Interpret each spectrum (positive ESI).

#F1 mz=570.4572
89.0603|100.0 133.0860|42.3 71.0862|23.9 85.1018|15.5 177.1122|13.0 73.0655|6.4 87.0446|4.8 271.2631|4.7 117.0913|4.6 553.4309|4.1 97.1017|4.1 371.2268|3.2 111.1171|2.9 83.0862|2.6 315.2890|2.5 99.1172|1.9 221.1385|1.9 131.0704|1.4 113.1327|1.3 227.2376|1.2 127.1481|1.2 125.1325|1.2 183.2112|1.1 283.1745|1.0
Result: Tentatively CCCCCCCCCCCCCOCCOCCOCCOCCOCCOCCOCCOCCO or a related isomer (C29H60O9, [M+NH4]+). Class: Organooxygen compounds. (p = 0.52). Retention time: 829 s.
Assigned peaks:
  71.0862 C5H11+
  73.0655 C4H9O+
  85.1018 C6H13+
  87.0446 C4H7O2+
  89.0603 C4H9O2+
  97.1017 C7H13+
  117.0913 C6H13O2+
  133.0860 C6H13O3+
  177.1122 C8H17O4+
  271.2631 C17H35O2+
  553.4309 C29H61O9+ loss of NH3
Ranked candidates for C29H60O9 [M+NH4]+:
  CCCCCCCCCCCCCOCCOCCOCCOCCOCCOCCOCCOCCO 0.41
  CC(C)CCCCCCCCCCOCCOCCOCCOCCOCCOCCOCCOCCO 0.10
  something else 0.49

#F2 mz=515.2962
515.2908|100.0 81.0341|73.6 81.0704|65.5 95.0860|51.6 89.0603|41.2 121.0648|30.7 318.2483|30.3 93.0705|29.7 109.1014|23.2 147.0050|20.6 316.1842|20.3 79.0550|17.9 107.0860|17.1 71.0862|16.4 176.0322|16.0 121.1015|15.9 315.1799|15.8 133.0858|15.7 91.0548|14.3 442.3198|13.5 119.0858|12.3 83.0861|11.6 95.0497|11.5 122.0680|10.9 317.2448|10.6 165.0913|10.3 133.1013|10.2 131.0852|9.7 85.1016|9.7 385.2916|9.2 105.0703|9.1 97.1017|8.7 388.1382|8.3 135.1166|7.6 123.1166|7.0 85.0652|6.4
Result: Fragments with one fitting formula: 165.0913 C10H13O2+, 135.1166 C10H15+, 133.1013 C10H13+, 133.0858 C6H13O3+, 123.1166 C9H15+, 121.1015 C9H13+, 121.0648 C8H9O+, 119.0858 C9H11+, 109.1014 C8H13+, 107.0860 C8H11+, 105.0703 C8H9+, 97.1017 C7H13+, 95.0860 C7H11+, 95.0497 C6H7O+, 93.0705 C7H9+, 91.0548 C7H7+, 89.0603 C4H9O2+, 85.1016 C6H13+, 85.0652 C5H9O+, 83.0861 C6H11+, 81.0704 C6H9+. Possible markers: 133.0858 (polyethylene glycol unit), 91.0548 (benzyl or tropylium), 89.0603 (polyethylene glycol unit). Retention time: 845 s.

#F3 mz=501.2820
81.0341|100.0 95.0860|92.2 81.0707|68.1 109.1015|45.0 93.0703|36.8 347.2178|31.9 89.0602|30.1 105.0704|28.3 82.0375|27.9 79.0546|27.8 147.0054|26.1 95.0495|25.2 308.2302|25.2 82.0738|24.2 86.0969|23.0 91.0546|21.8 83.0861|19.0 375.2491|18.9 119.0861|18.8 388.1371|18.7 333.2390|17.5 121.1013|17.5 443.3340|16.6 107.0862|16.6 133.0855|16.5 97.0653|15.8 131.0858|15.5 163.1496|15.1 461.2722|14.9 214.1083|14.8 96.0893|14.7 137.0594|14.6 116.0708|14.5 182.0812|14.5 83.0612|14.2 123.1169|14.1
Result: Fragments with one fitting formula: 131.0858 C10H11+, 123.1169 C9H15+, 121.1013 C9H13+, 119.0861 C9H11+, 116.0708 C5H10NO2+, 109.1015 C8H13+, 107.0862 C8H11+, 105.0704 C8H9+, 97.0653 C6H9O+, 95.0860 C7H11+, 95.0495 C6H7O+, 93.0703 C7H9+, 91.0546 C7H7+, 89.0602 C4H9O2+, 86.0969 C5H12N+, 83.0861 C6H11+, 81.0341 C5H5O+, 79.0546 C6H7+. Possible markers: 91.0546 (benzyl or tropylium), 89.0602 (polyethylene glycol unit), 86.0969 (leucine or isoleucine immonium). Retention time: 834 s.

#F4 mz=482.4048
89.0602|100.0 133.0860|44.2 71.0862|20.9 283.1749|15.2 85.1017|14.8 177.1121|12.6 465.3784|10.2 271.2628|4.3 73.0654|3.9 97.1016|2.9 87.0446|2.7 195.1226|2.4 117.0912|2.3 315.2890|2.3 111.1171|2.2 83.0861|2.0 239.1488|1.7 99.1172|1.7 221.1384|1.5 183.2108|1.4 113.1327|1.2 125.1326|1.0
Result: Ion C25H56NO7+, likely [M+NH4]+ of C25H52O7; structure open. Class: Organooxygen compounds. (p = 0.89). Retention time: 829 s.
Assigned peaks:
  71.0862 C5H11+
  85.1017 C6H13+
  283.1749 C12H27O7+
  465.3784 C25H53O7+ loss of NH3
Ranked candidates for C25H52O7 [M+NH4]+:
  CCCCCCCCCCCCCOCCOCCOCCOCCOCCOCCO 0.28
  CCCCCCCCCCCC(C)OCCOCCOCCOCCOCCOCCO (in silico) 0.06
  something else 0.66

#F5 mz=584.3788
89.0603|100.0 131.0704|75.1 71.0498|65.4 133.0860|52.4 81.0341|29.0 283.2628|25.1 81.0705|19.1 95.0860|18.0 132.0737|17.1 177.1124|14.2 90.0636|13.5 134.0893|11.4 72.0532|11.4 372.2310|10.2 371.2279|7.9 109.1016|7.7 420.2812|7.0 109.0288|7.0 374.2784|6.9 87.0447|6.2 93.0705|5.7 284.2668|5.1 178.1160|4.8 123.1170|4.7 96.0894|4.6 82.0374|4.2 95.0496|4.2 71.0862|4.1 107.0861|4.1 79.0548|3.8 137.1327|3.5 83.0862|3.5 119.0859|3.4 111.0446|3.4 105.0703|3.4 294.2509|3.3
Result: Fragments with one fitting formula: 133.0860 C6H13O3+, 131.0704 C6H11O3+, 109.1016 C8H13+, 109.0288 C6H5O2+, 95.0860 C7H11+, 93.0705 C7H9+, 89.0603 C4H9O2+, 87.0447 C4H7O2+, 81.0705 C6H9+, 81.0341 C5H5O+. Possible markers: 133.0860 (polyethylene glycol unit), 89.0603 (polyethylene glycol unit). Retention time: 836 s.

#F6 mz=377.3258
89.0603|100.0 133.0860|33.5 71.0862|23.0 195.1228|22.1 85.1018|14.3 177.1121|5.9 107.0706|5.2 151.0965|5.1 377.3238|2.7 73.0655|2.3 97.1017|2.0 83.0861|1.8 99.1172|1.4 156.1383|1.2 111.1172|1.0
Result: Tentatively 2-[2-[2-(2-tridecoxyethoxy)ethoxy]ethoxy]ethanol, CCCCCCCCCCCCCOCCOCCOCCOCCO or a related isomer (C21H44O5, [M+H]+). Class: Organooxygen compounds. (p = 0.58). Retention time: 833 s.
Assigned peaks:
  71.0862 C5H11+
  85.1018 C6H13+
  107.0706 C4H11O3+
  151.0965 C6H15O4+
  195.1228 C8H19O5+
  377.3238 C21H45O5+ precursor
Ranked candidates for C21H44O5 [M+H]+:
  2-[2-[2-(2-tridecoxyethoxy)ethoxy]ethoxy]ethanol, CCCCCCCCCCCCCOCCOCCOCCOCCO 0.58
  something else 0.42

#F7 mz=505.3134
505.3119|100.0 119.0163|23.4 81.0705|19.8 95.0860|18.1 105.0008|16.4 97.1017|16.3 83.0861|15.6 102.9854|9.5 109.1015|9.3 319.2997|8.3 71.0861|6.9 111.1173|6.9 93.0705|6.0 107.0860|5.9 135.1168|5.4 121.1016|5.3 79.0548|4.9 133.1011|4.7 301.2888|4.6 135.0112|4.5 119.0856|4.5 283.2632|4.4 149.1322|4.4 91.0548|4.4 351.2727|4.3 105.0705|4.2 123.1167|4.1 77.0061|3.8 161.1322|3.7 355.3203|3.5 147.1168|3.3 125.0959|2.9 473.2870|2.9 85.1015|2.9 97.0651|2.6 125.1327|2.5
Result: Mass differences fit CH4O to 473.2870. Fragments with one fitting formula: 147.1168 C11H15+, 135.1168 C10H15+, 133.1011 C10H13+, 125.1327 C9H17+, 125.0959 C8H13O+, 123.1167 C9H15+, 121.1016 C9H13+, 119.0856 C9H11+, 111.1173 C8H15+, 109.1015 C8H13+, 107.0860 C8H11+, 105.0705 C8H9+, 97.1017 C7H13+, 97.0651 C6H9O+, 95.0860 C7H11+, 93.0705 C7H9+, 91.0548 C7H7+, 85.1015 C6H13+, 83.0861 C6H11+, 81.0705 C6H9+, 79.0548 C6H7+, 71.0861 C5H11+. Possible markers: 91.0548 (benzyl or tropylium). Tentative formulas, best first: C33H45O2S+ (96% of fragment height). Retention time: 840 s.

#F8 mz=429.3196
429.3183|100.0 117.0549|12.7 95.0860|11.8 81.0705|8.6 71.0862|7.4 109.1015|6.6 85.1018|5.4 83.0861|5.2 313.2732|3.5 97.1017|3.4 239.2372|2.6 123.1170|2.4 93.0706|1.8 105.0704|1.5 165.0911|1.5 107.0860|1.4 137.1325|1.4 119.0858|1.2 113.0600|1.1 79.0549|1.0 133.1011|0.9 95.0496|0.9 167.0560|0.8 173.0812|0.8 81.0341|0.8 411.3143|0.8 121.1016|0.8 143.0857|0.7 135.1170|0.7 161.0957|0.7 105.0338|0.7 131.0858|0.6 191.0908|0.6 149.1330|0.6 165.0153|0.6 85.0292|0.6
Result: Fragments with one fitting formula: 173.0812 C8H13O4+, 143.0857 C11H11+, 137.1325 C10H17+, 135.1170 C10H15+, 133.1011 C10H13+, 131.0858 C10H11+, 123.1170 C9H15+, 121.1016 C9H13+, 119.0858 C9H11+, 117.0549 C5H9O3+, 113.0600 C6H9O2+, 109.1015 C8H13+, 107.0860 C8H11+, 105.0704 C8H9+, 97.1017 C7H13+, 95.0860 C7H11+, 95.0496 C6H7O+, 85.1018 C6H13+, 83.0861 C6H11+, 81.0341 C5H5O+, 79.0549 C6H7+. Retention time: 844 s.

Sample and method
Instrument: Q Exactive
Study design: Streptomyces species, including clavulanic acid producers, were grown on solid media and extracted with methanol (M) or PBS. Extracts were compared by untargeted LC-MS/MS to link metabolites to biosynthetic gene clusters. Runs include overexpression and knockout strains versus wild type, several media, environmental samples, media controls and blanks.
Run details: run type: medium control; extract: methanol
Title: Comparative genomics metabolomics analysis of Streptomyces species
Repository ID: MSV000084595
